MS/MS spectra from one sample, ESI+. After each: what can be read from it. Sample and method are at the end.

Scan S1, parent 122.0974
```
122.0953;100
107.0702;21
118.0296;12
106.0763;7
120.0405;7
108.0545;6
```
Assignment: Ion formula probably C8H12N+. tR 3.6 min.

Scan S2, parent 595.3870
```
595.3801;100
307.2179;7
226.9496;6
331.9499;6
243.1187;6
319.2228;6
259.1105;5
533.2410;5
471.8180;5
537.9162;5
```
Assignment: Ion formula probably C31H56NaO9+. This ion alone may not settle the call. tR 6.2 min.

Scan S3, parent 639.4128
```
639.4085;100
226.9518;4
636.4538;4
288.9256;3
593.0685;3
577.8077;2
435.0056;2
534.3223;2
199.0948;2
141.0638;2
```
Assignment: Ion formula probably C33H60NaO10+. This ion alone may not settle the call. tR 6.2 min.

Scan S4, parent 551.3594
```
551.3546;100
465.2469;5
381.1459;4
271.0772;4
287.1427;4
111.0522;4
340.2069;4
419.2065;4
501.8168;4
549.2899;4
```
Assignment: Ion formula probably C29H52NaO8+. This ion alone may not settle the call. tR 6.3 min.

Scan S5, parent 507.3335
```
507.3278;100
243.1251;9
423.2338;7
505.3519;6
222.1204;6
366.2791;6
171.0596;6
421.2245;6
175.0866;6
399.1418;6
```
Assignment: Ion formula probably C29H47O7+. A better scan would help confirm this. tR 6.3 min.

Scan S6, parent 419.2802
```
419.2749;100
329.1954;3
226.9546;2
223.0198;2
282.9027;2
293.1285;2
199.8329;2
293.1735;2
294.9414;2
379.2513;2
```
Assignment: Composition C23H40NaO5+; not identified further. This ion alone may not settle the call. tR 6.4 min.

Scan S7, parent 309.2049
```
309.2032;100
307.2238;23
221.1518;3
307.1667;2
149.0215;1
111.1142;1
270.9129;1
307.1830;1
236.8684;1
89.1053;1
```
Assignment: Ion formula probably C16H30NaO4+. A better scan would help confirm this. tR 6.9 min.

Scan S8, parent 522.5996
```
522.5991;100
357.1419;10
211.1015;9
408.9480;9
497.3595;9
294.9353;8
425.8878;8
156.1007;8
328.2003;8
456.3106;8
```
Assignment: Ion formula probably C36H76N+. A better scan would help confirm this. tR 7.6 min.

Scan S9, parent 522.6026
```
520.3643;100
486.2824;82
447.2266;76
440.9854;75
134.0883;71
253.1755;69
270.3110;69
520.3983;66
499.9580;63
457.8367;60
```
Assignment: Ion formula probably C36H76N+. A better scan would help confirm this. tR 8.2 min.

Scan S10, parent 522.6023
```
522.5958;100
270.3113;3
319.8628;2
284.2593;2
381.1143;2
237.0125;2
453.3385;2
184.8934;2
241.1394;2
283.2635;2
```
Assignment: Ion formula probably C36H76N+. A better scan would help confirm this. tR 8.7 min.

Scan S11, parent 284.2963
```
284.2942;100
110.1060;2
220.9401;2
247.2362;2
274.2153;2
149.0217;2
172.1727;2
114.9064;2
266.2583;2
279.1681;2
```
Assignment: Ion formula probably C18H38NO+. A better scan would help confirm this. tR 9.0 min.

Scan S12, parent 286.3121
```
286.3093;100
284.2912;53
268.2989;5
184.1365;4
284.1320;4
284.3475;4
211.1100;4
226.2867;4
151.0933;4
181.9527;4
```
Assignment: Composition C18H40NO+; not identified further. A better scan would help confirm this. tR 9.0 min.

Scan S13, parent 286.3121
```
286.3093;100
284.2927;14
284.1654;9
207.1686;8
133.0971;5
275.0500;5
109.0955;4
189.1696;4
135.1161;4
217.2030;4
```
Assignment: Ion formula probably C18H40NO+. A better scan would help confirm this. tR 9.4 min.

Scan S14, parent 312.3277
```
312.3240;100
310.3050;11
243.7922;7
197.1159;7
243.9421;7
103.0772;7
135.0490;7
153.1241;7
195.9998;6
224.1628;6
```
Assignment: Ion formula probably C20H42NO+. A better scan would help confirm this. tR 9.5 min.

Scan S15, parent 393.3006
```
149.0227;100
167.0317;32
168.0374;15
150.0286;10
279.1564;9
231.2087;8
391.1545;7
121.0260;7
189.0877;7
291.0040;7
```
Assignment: Ion formula probably C22H42NaO4+. A better scan would help confirm this. tR 10.1 min.

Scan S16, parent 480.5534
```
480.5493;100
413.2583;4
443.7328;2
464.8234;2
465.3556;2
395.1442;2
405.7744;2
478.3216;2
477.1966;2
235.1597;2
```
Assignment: Ion formula probably C33H70N+. A better scan would help confirm this. tR 10.2 min.

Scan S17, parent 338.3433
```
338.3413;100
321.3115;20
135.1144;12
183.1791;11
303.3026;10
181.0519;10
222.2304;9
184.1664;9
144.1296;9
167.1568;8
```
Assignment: Ion formula probably C22H44NO+. A better scan would help confirm this. tR 10.2 min.

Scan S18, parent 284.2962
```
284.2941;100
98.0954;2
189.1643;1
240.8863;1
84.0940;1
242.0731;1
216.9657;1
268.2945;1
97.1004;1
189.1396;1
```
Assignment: Ion formula probably C18H38NO+. tR 10.2 min.

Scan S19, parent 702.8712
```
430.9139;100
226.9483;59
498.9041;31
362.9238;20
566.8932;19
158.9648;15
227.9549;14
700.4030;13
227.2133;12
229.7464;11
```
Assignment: Likely salt cluster ion: C10H6O16F6Na9+. A better scan would help confirm this. tR 10.4 min.

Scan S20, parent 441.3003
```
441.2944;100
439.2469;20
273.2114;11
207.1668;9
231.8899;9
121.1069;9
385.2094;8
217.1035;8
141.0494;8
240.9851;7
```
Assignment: Ion formula probably C26H42NaO4+. A better scan would help confirm this. tR 10.5 min.

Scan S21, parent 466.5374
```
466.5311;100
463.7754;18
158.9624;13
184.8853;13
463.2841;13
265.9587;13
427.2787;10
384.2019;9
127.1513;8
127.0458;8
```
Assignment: Ion formula probably C32H68N+. A better scan would help confirm this. tR 10.5 min.

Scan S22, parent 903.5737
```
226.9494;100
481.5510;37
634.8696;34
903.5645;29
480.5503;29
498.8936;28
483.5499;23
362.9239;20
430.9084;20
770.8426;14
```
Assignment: Ion formula probably C55H75N4O7+. A better scan would help confirm this. Much of the strong signal is not assigned to this ion. tR 10.7 min.

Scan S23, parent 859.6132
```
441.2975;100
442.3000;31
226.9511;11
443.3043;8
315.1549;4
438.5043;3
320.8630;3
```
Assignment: Composition C52H84NaO8+; not identified further. A better scan would help confirm this. tR 10.7 min.

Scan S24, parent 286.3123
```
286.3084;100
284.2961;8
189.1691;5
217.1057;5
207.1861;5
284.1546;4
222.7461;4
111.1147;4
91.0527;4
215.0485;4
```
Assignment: Composition C18H40NO+; not identified further. A better scan would help confirm this. tR 10.7 min.

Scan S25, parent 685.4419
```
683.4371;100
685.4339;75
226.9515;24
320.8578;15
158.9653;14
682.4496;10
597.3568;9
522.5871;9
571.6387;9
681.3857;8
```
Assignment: Ion formula probably C42H63NaO4P+. This ion alone may not settle the call. Much of the strong signal is not assigned to this ion. tR 10.9 min.

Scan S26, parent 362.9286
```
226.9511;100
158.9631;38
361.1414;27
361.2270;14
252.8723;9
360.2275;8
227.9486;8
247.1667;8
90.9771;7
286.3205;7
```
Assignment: Reads as inorganic or metal-containing ion. A better scan would help confirm this. tR 11.0 min.

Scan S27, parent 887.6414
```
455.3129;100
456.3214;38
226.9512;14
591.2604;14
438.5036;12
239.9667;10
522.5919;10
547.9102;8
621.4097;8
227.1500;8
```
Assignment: Ion formula probably C54H88NaO8+. A better scan would help confirm this. tR 11.0 min.

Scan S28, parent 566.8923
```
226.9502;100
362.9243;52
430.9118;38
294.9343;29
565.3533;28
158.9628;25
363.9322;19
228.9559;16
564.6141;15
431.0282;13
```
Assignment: Reads as inorganic or metal-containing ion. A better scan would help confirm this. tR 11.2 min.

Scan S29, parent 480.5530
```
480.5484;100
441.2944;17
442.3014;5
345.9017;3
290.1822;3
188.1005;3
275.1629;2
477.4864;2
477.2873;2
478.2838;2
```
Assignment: Ion formula probably C33H70N+. A better scan would help confirm this. tR 11.2 min.

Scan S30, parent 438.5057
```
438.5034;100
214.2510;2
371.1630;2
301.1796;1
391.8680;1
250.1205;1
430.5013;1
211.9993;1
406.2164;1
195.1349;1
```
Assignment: Ion formula probably C30H64N+. A better scan would help confirm this. tR 11.3 min.

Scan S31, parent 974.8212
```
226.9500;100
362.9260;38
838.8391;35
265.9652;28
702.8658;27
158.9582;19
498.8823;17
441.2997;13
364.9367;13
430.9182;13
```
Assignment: Ion formula probably C63H108NO6+. A better scan would help confirm this. Much of the strong signal is not assigned to this ion. tR 11.4 min.

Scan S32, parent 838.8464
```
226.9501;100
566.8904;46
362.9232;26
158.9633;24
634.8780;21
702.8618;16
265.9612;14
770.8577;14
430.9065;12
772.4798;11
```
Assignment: Likely salt cluster ion: C12H8O20F6Na11+. A better scan would help confirm this. tR 11.5 min.

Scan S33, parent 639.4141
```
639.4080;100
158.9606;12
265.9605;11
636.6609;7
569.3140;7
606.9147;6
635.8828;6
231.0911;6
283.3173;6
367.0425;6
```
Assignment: Ion formula probably C33H60NaO10+. A better scan would help confirm this. tR 11.5 min.

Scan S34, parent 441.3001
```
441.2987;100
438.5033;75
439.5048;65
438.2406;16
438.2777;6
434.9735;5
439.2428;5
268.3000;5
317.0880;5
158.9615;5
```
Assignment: Ion formula probably C26H42NaO4+. Much of the strong signal is not assigned to this ion. tR 11.5 min.

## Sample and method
Organism or sample type: Cyanobacteria
Mass spectrometer: maXis
Preparation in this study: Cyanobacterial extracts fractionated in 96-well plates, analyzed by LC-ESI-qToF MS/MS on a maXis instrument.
Method: LC-ESI-qToF MS/MS, maXis
Data set: Cyanobacteria
